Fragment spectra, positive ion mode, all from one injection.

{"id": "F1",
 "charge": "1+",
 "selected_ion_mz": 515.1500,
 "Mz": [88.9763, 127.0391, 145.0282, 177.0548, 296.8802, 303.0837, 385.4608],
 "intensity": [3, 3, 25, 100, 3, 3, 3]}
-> Tentative formulas, best first: C21H27N2O13+ (79% of fragment height). RT = 3.6 min

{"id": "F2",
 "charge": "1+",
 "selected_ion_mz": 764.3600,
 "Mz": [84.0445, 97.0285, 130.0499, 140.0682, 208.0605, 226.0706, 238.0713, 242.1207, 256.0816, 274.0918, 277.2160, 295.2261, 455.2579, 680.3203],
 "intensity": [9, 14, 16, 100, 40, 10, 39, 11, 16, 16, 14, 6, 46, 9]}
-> Small ions: 130.0499 C5H8NO3+, 84.0445 C4H6NO+. RT = 4.0 min

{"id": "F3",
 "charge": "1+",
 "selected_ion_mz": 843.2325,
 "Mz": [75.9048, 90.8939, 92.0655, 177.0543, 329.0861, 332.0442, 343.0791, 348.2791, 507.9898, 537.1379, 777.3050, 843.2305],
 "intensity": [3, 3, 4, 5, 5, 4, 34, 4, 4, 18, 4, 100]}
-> C38H44NaO20+; most likely C38H44O20 as [M+Na]+. No structure assigned. This scan alone may not settle the call. RT = 3.7 min.
Peak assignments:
- 843.2305 C38H44NaO20+ (precursor)
- 343.0791 C16H16NaO7+
- 177.0543 C10H9O3+

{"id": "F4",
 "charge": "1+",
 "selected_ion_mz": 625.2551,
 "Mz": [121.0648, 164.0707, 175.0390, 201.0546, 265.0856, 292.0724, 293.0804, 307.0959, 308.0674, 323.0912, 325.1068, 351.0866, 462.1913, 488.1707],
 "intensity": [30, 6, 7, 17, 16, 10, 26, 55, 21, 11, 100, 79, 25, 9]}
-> [M+H]+ of C36H36N2O8; best candidate, uncertain: Grossamide or its isomer, COc1cc(C2Oc3c(OC)cc(C=CC(=O)NCCc4ccc(O)cc4)cc3C2C(=O)NCCc2ccc(O)cc2)ccc1O. RT = 4.0 min.
Peak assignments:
- 488.1707 C28H26NO7+
- 462.1913 C27H28NO6+
- 351.0866 C20H15O6+
- 325.1068 C19H17O5+
- 323.0912 C19H15O5+
- 308.0674 C18H12O5+•
- 307.0959 C19H15O4+
- 293.0804 C18H13O4+
- 265.0856 C17H13O3+
- 201.0546 C12H9O3+
- 175.0390 C10H7O3+
- 164.0707 C9H10NO2+
- 121.0648 C8H9O+
Chance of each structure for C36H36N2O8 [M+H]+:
- Grossamide or its isomer, COc1cc(C2Oc3c(OC)cc(C=CC(=O)NCCc4ccc(O)cc4)cc3C2C(=O)NCCc2ccc(O)cc2)ccc1O: 0.54
- COc1cc(C=C(C(=O)NCCc2ccc(O)cc2)C(=Cc2ccc(O)c(OC)c2)C(=O)NCCc2ccc(O)cc2)ccc1O: 0.03
- none of these: 0.43

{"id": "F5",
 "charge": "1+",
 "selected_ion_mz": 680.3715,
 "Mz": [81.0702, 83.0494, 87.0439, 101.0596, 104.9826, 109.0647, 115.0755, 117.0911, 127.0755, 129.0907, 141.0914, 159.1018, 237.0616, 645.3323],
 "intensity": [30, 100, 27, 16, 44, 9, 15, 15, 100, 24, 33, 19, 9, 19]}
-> Mass differences fit H2O + NH3 to 645.3323. Small ions: 141.0914 C8H13O2+, 87.0439 C4H7O2+, 81.0702 C6H9+. Tentative formulas, best first: C28H58NO17+ (100% of fragment height). RT = 4.0 min

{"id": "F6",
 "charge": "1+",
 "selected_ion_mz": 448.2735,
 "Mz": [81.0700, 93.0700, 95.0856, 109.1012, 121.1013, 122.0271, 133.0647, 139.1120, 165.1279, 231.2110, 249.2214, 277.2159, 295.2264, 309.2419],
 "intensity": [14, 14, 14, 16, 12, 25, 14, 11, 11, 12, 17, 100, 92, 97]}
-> Best ion formula, uncertain: C22H42NO6S+. RT = 4.0 min.
Peak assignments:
- 309.2419 C19H33O3+
- 295.2264 C18H31O3+
- 277.2159 C18H29O2+
- 249.2214 C17H29O+
- 231.2110 C17H27+
- 165.1279 C11H17O+
- 139.1120 C9H15O+
- 133.0647 C9H9O+
- 122.0271 C3H8NO2S+
- 121.1013 C9H13+
- 109.1012 C8H13+
- 95.0856 C7H11+
- 93.0700 C7H9+
- 81.0700 C6H9+

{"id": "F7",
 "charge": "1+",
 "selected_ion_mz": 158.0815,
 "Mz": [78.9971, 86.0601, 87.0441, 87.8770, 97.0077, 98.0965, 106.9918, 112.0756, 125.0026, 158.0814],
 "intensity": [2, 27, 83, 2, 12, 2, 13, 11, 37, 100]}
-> Best ion formula, uncertain: C7H12NO3+. RT = 3.7 min.
Peak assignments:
- 158.0814 C7H12NO3+ (precursor)
- 112.0756 C6H10NO+
- 87.0441 C4H7O2+
- 86.0601 C4H8NO+

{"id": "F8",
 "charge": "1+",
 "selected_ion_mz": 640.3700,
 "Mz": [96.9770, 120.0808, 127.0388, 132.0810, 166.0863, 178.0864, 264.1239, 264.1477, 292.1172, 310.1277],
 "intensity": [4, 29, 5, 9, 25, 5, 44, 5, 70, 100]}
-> Small ions: 132.0810 C9H10N+, 120.0808 C8H10N+. Possible markers: 120.0808 (phenylalanine immonium). Tentative formulas, best first: C33H54NO11+ (91% of fragment height). RT = 3.8 min

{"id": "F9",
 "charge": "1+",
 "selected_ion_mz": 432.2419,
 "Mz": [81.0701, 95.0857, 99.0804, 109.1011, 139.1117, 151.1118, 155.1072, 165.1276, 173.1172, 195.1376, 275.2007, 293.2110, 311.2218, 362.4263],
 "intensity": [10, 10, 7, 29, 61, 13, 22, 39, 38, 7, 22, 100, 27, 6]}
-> Small ions: 155.1072 C9H15O2+, 109.1011 C8H13+, 95.0857 C7H11+, 81.0701 C6H9+. Tentative formulas, best first: C21H38NO6S+ (91% of fragment height). RT = 4.0 min

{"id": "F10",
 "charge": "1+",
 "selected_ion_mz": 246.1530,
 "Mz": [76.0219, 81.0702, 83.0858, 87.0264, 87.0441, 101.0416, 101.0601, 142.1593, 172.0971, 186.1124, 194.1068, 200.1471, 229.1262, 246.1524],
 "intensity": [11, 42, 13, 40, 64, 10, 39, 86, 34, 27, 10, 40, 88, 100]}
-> [M+H]+ of C12H23NO2S; best candidate, uncertain: 2-octyl-1,3-thiazolidine-4-carboxylic acid, CCCCCCCCC1NC(C(=O)O)CS1. Class: Carboxylic acids and derivatives. RT = 3.8 min.
Peak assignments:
- 246.1524 C12H24NO2S+ (precursor)
- 229.1262 C12H21O2S+
- 200.1471 C11H22NS+
- 142.1593 C9H20N+
- 101.0601 C5H9O2+
- 101.0416 C5H9S+
- 87.0441 C4H7O2+
- 87.0264 C4H7S+
- 83.0858 C6H11+
- 81.0702 C6H9+
- 76.0219 C2H6NS+
Chance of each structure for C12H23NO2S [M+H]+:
- 2-octyl-1,3-thiazolidine-4-carboxylic acid, CCCCCCCCC1NC(C(=O)O)CS1: 0.64
- none of these: 0.36

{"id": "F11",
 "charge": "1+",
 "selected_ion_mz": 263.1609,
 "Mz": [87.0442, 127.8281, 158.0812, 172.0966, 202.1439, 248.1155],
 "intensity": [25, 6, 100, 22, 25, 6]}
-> Best ion formula, uncertain: C11H23N2O5+. This scan alone may not settle the call. RT = 3.7 min.
Peak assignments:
- 202.1439 C10H20NO3+
- 172.0966 C8H14NO3+
- 158.0812 C7H12NO3+
- 87.0442 C4H7O2+

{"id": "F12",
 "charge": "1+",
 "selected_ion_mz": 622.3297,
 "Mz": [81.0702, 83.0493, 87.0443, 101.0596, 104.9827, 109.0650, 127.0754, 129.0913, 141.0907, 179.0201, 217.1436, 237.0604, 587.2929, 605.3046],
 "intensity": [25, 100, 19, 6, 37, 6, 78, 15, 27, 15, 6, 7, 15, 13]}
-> Mass differences fit NH3 to 605.3046, H2O + NH3 to 587.2929. Small ions: 87.0443 C4H7O2+, 81.0702 C6H9+. Tentative formulas, best first: C25H52NO16+ (95% of fragment height). RT = 3.7 min

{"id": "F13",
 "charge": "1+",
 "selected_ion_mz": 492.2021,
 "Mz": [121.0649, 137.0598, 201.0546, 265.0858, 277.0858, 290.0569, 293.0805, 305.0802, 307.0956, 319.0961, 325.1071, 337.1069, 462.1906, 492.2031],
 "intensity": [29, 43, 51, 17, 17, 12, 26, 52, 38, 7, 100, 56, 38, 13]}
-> [M+H]+ of C28H29NO7; best candidate, uncertain: COc1cc(C2Oc3c(OC)cc(C=CC(=O)NCCc4ccc(O)cc4)cc3C2CO)ccc1O. Class: 2-arylbenzofuran flavonoids. RT = 3.6 min.
Peak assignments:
- 492.2031 C28H30NO7+ (precursor)
- 462.1906 C27H28NO6+
- 337.1069 C20H17O5+
- 325.1071 C19H17O5+
- 319.0961 C20H15O4+
- 307.0956 C19H15O4+
- 305.0802 C19H13O4+
- 293.0805 C18H13O4+
- 290.0569 C18H10O4+•
- 277.0858 C18H13O3+
- 265.0858 C17H13O3+
- 201.0546 C12H9O3+
- 137.0598 C8H9O2+
- 121.0649 C8H9O+
Chance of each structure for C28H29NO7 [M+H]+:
- COc1cc(C2Oc3c(OC)cc(C=CC(=O)NCCc4ccc(O)cc4)cc3C2CO)ccc1O: 0.55
- none of these: 0.45

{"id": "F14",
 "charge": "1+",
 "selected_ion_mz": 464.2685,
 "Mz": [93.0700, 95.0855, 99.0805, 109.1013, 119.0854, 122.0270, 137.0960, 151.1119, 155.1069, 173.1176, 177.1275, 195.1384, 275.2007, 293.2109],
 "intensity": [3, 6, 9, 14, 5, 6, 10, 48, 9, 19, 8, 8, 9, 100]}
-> Small ions: 109.1013 C8H13+, 95.0855 C7H11+. RT = 3.7 min

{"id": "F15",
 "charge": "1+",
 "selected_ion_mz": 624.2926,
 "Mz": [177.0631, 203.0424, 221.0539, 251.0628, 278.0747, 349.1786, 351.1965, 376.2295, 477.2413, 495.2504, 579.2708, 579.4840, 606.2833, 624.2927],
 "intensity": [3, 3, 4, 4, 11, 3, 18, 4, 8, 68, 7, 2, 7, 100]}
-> Best ion formula, uncertain: C28H47N3NaO9S+. Class: Carboxylic acids and derivatives. RT = 4.1 min.
Peak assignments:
- 624.2927 C28H47N3NaO9S+ (precursor)
- 606.2833 C28H45N3NaO8S+
- 579.2708 C27H44N2NaO8S+
- 495.2504 C23H40N2NaO6S+
- 221.0539 C8H10N2NaO4+
- 203.0424 C8H8N2NaO3+

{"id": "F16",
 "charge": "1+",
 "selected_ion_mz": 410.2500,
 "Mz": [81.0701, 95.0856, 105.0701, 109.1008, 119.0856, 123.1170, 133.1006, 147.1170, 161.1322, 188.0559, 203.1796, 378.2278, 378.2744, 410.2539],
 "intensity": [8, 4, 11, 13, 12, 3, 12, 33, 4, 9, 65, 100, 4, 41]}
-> Small ions: 147.1170 C11H15+, 133.1006 C10H13+, 119.0856 C9H11+, 109.1008 C8H13+, 105.0701 C8H9+, 81.0701 C6H9+. RT = 3.7 min

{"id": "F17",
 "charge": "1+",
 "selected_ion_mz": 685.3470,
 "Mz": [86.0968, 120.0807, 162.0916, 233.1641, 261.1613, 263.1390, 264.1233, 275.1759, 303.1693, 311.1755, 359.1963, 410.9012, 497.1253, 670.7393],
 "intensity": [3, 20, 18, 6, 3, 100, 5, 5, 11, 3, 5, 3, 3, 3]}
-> C35H49N4O10+; most likely C35H48N4O10 as [M+H]+. No structure assigned. RT = 3.6 min.
Peak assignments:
- 359.1963 C20H27N2O4+
- 303.1693 C17H23N2O3+
- 275.1759 C16H23N2O2+
- 264.1233 C14H18NO4+
- 263.1390 C14H19N2O3+
- 233.1641 C14H21N2O+
- 162.0916 C10H12NO+
- 120.0807 C8H10N+
Chance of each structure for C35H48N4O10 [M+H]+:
- CC(C)CC(NC(=O)C(Cc1ccccc1)NCC(=O)C(O)C(O)C(O)CO)C(=O)N1CCCC1C(=O)NC(Cc1ccccc1)C(=O)O (in silico): 0.16
- CCC(C)C(NC(=O)C(Cc1ccccc1)NCC(=O)C(O)C(O)C(O)CO)C(=O)N1CCCC1C(=O)NC(Cc1ccccc1)C(=O)O (in silico): 0.04
- none of these: 0.80

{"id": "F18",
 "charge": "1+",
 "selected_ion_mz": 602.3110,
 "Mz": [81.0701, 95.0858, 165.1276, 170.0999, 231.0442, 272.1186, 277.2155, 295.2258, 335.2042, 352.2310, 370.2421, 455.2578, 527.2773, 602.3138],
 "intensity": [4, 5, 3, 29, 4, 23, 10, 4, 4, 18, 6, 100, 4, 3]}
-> Best ion formula, uncertain: C28H48N3O9S+. This scan alone may not settle the call. RT = 4.0 min.
Peak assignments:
- 602.3138 C28H48N3O9S+ (precursor)
- 455.2578 C23H39N2O5S+
- 352.2310 C20H34NO2S+
- 277.2155 C18H29O2+
- 272.1186 C18H14N3+
- 170.0999 C9H16NS+
- 95.0858 C7H11+
- 81.0701 C6H9+

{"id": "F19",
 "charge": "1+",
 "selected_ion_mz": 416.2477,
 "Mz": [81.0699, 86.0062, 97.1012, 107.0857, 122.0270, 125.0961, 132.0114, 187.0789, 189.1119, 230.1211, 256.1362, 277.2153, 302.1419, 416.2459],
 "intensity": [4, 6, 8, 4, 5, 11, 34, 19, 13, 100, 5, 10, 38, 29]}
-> Best ion formula, uncertain: C21H38NO5S+. This scan alone may not settle the call. RT = 3.9 min.
Peak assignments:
- 416.2459 C21H38NO5S+ (precursor)
- 302.1419 C14H24NO4S+
- 277.2153 C18H29O2+
- 256.1362 C13H22NO2S+
- 230.1211 C11H20NO2S+
- 189.1119 C9H17O4+
- 187.0789 C9H15O2S+
- 132.0114 C4H6NO2S+
- 125.0961 C8H13O+
- 122.0270 C3H8NO2S+
- 107.0857 C8H11+
- 97.1012 C7H13+
- 86.0062 C3H4NS+
- 81.0699 C6H9+

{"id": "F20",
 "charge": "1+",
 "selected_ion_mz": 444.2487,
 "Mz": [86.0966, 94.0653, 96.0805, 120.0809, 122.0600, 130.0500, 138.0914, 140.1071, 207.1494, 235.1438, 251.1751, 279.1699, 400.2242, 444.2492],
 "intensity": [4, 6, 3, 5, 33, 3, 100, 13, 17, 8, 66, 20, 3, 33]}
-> Small ions: 120.0809 C8H10N+, 94.0653 C6H8N+. Tentative formulas, best first: C24H34N3O5+ (100% of fragment height). RT = 4.1 min

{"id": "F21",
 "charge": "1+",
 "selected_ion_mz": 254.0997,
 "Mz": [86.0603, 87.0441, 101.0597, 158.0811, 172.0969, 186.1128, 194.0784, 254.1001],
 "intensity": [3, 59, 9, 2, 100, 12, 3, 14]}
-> [M+Na]+ of C10H17NO5; best candidate, uncertain: 2-[acetyl(2-acetyloxyethyl)amino]ethyl acetate, CC(=O)OCCN(CCOC(C)=O)C(C)=O. Class: Carboxylic acids and derivatives. RT = 4.0 min.
Peak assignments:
- 254.1001 C10H17NNaO5+ (precursor)
- 186.1128 C9H16NO3+
- 172.0969 C8H14NO3+
- 101.0597 C5H9O2+
- 87.0441 C4H7O2+
Chance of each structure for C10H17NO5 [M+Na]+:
- 2-[acetyl(2-acetyloxyethyl)amino]ethyl acetate, CC(=O)OCCN(CCOC(C)=O)C(C)=O: 0.65
- none of these: 0.35

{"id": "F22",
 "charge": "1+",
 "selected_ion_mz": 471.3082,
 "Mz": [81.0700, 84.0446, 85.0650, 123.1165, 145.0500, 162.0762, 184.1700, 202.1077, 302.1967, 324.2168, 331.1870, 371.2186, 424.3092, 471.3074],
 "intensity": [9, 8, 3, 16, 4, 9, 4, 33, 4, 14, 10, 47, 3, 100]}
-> Best ion formula, uncertain: C24H43N2O7+. RT = 3.7 min.
Peak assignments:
- 471.3074 C24H43N2O7+ (precursor)
- 371.2186 C18H31N2O6+
- 331.1870 C15H27N2O6+
- 324.2168 C18H30NO4+
- 302.1967 C15H28NO5+
- 202.1077 C9H16NO4+
- 184.1700 C11H22NO+
- 162.0762 C6H12NO4+
- 145.0500 C6H9O4+
- 123.1165 C9H15+
- 85.0650 C5H9O+
- 84.0446 C4H6NO+
- 81.0700 C6H9+

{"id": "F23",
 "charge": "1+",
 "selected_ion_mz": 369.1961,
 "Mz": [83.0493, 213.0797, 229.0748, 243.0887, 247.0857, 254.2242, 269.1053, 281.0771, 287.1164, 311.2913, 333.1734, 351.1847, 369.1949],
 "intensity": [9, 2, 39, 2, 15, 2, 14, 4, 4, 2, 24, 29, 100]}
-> Mass differences fit H2O to 351.1847. Tentative formulas, best first: C16H35O5P2+ (87% of fragment height). RT = 3.8 min

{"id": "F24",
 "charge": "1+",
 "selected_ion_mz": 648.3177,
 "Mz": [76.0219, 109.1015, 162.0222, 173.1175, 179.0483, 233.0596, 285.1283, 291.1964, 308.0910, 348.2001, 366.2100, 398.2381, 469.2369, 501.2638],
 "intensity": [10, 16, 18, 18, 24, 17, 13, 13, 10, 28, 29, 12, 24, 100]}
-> Small ions: 109.1015 C8H13+. RT = 3.7 min

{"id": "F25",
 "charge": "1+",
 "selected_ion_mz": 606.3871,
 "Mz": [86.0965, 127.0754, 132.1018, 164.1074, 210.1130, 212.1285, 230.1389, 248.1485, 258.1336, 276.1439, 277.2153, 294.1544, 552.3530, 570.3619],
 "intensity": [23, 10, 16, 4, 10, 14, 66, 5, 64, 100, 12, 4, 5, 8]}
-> Small ions: 86.0965 C5H12N+. Possible markers: 86.0965 (leucine or isoleucine immonium). Tentative formulas, best first: C30H56NO11+ (100% of fragment height). RT = 3.7 min

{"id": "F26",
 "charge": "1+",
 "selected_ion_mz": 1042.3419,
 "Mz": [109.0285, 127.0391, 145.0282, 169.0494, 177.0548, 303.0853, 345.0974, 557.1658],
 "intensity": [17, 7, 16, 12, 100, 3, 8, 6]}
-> C46H60NO26+; most likely C46H56O26 as [M+NH4]+. No structure assigned. Class: Carboxylic acids and derivatives. RT = 3.6 min.
Peak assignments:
- 345.0974 C18H17O7+
- 177.0548 C10H9O3+
- 169.0494 C8H9O4+
- 145.0282 C9H5O2+
- 127.0391 C6H7O3+
- 109.0285 C6H5O2+

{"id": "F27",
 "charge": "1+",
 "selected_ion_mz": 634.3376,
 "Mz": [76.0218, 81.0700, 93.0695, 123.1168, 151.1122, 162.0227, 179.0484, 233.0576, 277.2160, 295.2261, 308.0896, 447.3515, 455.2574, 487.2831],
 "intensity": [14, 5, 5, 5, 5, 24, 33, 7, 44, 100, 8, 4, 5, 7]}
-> Best ion formula, uncertain: C29H52N3O10S+. RT = 3.9 min.
Peak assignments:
- 295.2261 C18H31O3+
- 277.2160 C18H29O2+
- 162.0227 C5H8NO3S+
- 151.1122 C10H15O+
- 123.1168 C9H15+
- 93.0695 C7H9+
- 81.0700 C6H9+
- 76.0218 C2H6NS+
Chance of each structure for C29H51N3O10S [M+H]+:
- CCCCCC(O)C(CC(=O)CCCCCCCCC(=O)OC)SCC(NC(=O)CCC(N)C(=O)O)C(=O)NCC(=O)O (in silico): 0.08
- CCCCCCC(=O)CC(SCC(NC(=O)CCC(N)C(=O)O)C(=O)NCC(=O)O)C(O)CCCCCCCC(=O)OC (in silico): 0.04
- none of these: 0.88

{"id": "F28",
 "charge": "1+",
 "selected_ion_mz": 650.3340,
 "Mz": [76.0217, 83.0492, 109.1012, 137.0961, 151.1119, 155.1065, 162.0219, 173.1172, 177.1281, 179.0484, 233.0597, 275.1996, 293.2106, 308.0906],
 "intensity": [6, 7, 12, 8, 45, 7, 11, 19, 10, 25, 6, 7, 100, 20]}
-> Small ions: 109.1012 C8H13+. Tentative formulas, best first: C34H52NO9S+ (100% of fragment height). RT = 3.6 min

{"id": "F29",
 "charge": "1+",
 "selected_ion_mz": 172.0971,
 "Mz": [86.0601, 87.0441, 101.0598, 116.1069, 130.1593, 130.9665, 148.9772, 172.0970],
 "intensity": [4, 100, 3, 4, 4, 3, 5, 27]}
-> Composition C8H14NO3+; not identified further. This scan alone may not settle the call. RT = 4.1 min.
Peak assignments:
- 172.0970 C8H14NO3+ (precursor)
- 87.0441 C4H7O2+

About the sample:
Species: Zea mays, Bacillus subtilis
MS platform: Q-Exactive
Preparation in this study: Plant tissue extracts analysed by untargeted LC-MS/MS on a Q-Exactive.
Sample metadata: time: time point T3; material: seed
Project: Corn Time Laps II
Accession: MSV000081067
